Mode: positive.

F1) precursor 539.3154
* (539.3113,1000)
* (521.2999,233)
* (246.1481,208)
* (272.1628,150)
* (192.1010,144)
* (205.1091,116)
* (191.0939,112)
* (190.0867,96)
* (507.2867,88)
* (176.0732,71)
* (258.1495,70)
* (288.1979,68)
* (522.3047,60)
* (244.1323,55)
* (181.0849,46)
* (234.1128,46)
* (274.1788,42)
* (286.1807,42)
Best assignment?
Likely formula C31H42N2O6 ([M+H]+, ion C31H43N2O6+). Observed at 2.6 min.
Fragment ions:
  m/z 539.3113 C31H43N2O6+ precursor
  m/z 521.2999 C31H41N2O5+
  m/z 507.2867 C30H39N2O5+
  m/z 288.1979 C18H26NO2+
  m/z 286.1807 C18H24NO2+
  m/z 274.1788 C17H24NO2+
  m/z 272.1628 C17H22NO2+
  m/z 258.1495 C16H20NO2+
  m/z 246.1481 C15H20NO2+
  m/z 244.1323 C15H18NO2+
  m/z 234.1128 C13H16NO3+
  m/z 192.1010 C11H14NO2+
  m/z 190.0867 C11H12NO2+
  m/z 181.0849 C10H13O3+
Chance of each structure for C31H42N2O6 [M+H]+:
  CCC1C[N+]2([O-])CCc3cc(OC)c(OC)cc3C2CC1CC1c2cc(OC)c(OC)cc2CCN1C(C)=O (in silico) (12%)
  not listed (88%)

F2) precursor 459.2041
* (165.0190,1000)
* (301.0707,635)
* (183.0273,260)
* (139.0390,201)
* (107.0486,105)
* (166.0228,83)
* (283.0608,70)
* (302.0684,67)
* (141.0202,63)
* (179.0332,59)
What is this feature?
Tentative composition C25H31O8+. Observed at 2.8 min.
Fragment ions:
  m/z 301.0707 C16H13O6+
  m/z 283.0608 C16H11O5+
  m/z 183.0273 C8H7O5+
  m/z 179.0332 C9H7O4+
  m/z 165.0190 C8H5O4+
  m/z 139.0390 C7H7O3+
  m/z 107.0486 C7H7O+

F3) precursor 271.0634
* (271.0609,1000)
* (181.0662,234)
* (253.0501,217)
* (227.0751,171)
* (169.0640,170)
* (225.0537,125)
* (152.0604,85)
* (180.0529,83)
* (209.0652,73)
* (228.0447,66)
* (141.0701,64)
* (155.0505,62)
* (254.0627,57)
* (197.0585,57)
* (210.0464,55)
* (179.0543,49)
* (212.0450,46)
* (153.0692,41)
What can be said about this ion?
Tentative composition C15H11O5+. Observed at 3.4 min.
Fragment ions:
  m/z 271.0609 C15H11O5+ precursor
  m/z 253.0501 C15H9O4+
  m/z 225.0537 C14H9O3+
  m/z 197.0585 C13H9O2+
  m/z 181.0662 C13H9O+
  m/z 169.0640 C12H9O+
  m/z 155.0505 C11H7O+
  m/z 153.0692 C12H9+
  m/z 141.0701 C11H9+

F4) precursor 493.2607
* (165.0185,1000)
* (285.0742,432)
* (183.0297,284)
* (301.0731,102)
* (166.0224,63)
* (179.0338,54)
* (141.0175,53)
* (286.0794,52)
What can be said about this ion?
Tentative composition C30H37O6+. Observed at 3.7 min.
Fragment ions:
  m/z 301.0731 C16H13O6+
  m/z 285.0742 C16H13O5+
  m/z 183.0297 C8H7O5+
  m/z 179.0338 C9H7O4+
  m/z 165.0185 C8H5O4+
  m/z 141.0175 C6H5O4+
Chance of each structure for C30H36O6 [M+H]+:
  6-Farnesyl-3',4',5,7-tetrahydroxyflavanone, CC(C)=CCCC(C)=CCCC(C)=CCc1c(O)cc2c(c1O)C(=O)CC(c1ccc(O)c(O)c1)O2 (39%)
  CC(C)=CCCC(C)=CCCC(C)=CCc1c(O)cc2c(c1O)OC(c1cc(O)cc(O)c1)CC2=O (4%)
  CC(C)=CCCC(C)=CCCC(C)=CCc1c(O)cc2c(c1O)OC(c1ccc(O)c(O)c1)CC2=O (4%)
  not listed (53%)

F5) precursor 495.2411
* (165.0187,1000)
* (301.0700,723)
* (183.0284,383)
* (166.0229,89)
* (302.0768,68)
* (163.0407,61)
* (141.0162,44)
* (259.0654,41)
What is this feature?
Tentative composition C29H35O7+. Observed at 3.8 min.
Fragment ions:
  m/z 301.0700 C16H13O6+
  m/z 183.0284 C8H7O5+
  m/z 165.0187 C8H5O4+
  m/z 163.0407 C9H7O3+

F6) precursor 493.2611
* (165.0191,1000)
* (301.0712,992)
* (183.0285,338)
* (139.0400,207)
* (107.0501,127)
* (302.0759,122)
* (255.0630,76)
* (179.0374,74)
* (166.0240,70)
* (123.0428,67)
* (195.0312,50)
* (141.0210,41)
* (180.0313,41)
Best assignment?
[M+H]+ of C30H36O6; a weak lead is 6-Farnesyl-3',4',5,7-tetrahydroxyflavanone, CC(C)=CCCC(C)=CCCC(C)=CCc1c(O)cc2c(c1O)C(=O)CC(c1ccc(O)c(O)c1)O2 or something close to it. Observed at 4.0 min.
Fragment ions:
  m/z 301.0712 C16H13O6+
  m/z 255.0630 C15H11O4+
  m/z 183.0285 C8H7O5+
  m/z 165.0191 C8H5O4+
  m/z 139.0400 C7H7O3+
  m/z 123.0428 C7H7O2+
  m/z 107.0501 C7H7O+
Chance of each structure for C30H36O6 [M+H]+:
  6-Farnesyl-3',4',5,7-tetrahydroxyflavanone, CC(C)=CCCC(C)=CCCC(C)=CCc1c(O)cc2c(c1O)C(=O)CC(c1ccc(O)c(O)c1)O2 (27%)
  CC(C)=CCCC(C)=CCCC(C)=CCc1c(O)cc2c(c1O)C(=O)CC(c1cc(O)cc(O)c1)O2 (3%)
  not listed (70%)

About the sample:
Instrument: Maxis II HD Bruker q-TOF
This injection: run type: standard
Data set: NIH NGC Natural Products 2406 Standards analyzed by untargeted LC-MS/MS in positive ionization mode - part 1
